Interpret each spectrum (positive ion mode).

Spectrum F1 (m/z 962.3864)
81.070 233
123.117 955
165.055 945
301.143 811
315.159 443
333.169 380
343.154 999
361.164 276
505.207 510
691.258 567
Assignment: Fragments with one fitting formula: 123.117 C9H15+, 81.070 C6H9+. Observed at 5.7 min.

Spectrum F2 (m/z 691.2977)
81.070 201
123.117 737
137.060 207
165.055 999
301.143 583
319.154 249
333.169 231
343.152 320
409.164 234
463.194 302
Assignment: Fragments with one fitting formula: 123.117 C9H15+, 81.070 C6H9+. Observed at 5.7 min.

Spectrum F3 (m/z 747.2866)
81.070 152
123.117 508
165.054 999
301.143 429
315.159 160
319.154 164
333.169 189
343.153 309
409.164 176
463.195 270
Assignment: Candidate ion formulas, none certain: C37H47O16+ 0.83. Top candidate: [M+H]+ of C37H46O16. Under C37H47O16+: fragments: 463.195 C24H31O9+, 409.164 C24H25O6+, 343.153 C20H23O5+, 333.169 C19H25O5+, 319.154 C18H23O5+, 315.159 C19H23O4+, 301.143 C18H21O4+, 165.054 C9H9O3+, 123.117 C9H15+, 81.070 C6H9+. Observed at 5.8 min.

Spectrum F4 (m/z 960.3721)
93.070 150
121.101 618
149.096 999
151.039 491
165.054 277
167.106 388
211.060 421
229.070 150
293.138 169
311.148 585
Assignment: Fragments with one fitting formula: 149.096 C10H13O+, 121.101 C9H13+, 93.070 C7H9+. Observed at 5.7 min.

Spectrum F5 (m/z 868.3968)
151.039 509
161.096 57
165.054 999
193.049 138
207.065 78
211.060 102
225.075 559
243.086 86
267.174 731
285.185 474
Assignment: Ion C42H62NO18+, likely [M+NH4]+ of C42H58O18; structure open. (p = 0.74). Observed at 5.7 min.
Annotated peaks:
151.039 C8H7O3+
161.096 C11H13O+
165.054 C9H9O3+
193.049 C10H9O4+
207.065 C11H11O4+
211.060 C10H11O5+
225.075 C11H13O5+
243.086 C11H15O6+
267.174 C19H23O+
285.185 C19H25O2+

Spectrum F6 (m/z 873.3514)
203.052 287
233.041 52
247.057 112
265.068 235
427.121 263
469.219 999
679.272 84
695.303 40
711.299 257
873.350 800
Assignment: Ion formula probably C42H58NaO18+. Another ion of the same compound would help confirm this. (p = 0.82). Observed at 5.7 min.
Annotated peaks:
203.052 C6H12NaO6+
233.041 C10H10NaO5+
247.057 C11H12NaO5+
265.068 C11H14NaO6+
427.121 C17H24NaO11+
469.219 C25H34NaO7+
679.272 C35H44NaO12+
711.299 C36H48NaO13+
873.350 C42H58NaO18+ (precursor)

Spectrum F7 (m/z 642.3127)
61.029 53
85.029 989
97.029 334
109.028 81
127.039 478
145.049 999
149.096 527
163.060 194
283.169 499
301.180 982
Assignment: Ion formula probably C31H48NO13+. (p = 0.80). Observed at 5.7 min.
Annotated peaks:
61.029 C2H5O2+
85.029 C4H5O2+
97.029 C5H5O2+
109.028 C6H5O2+
127.039 C6H7O3+
145.049 C6H9O4+
149.096 C10H13O+
163.060 C6H11O5+
283.169 C19H23O2+
301.180 C19H25O3+

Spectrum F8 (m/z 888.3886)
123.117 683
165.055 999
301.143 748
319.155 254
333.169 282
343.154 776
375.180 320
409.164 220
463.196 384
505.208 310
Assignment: Fragments with one fitting formula: 123.117 C9H15+. Observed at 5.7 min.

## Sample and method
Source: Fraxinus pennsylvanica
Acquired on: Orbitrap Fusion
Study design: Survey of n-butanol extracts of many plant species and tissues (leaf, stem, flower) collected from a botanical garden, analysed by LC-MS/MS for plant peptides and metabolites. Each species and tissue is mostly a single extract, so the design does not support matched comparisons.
Setting: botanical garden, adult live plants
Material: leaf
Study: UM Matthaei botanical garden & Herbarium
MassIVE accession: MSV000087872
